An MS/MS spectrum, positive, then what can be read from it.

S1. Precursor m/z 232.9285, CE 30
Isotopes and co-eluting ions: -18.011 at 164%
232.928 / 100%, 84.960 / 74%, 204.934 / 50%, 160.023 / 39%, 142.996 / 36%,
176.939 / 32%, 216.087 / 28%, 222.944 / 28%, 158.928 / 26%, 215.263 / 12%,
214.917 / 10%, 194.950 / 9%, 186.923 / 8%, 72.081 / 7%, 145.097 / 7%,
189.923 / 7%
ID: Reads as inorganic or metal-containing ion. This scan alone may not settle the call. Eluted at 10.5 min.

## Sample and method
Source: Arabidopsis thaliana
MS platform: Thermo Q Exactive HF hybrid Orbitrap
Material: plant tissue
Method: HILIC amide, positive mode
Dataset: Arabidopsis Nit1 knockout metabolomics
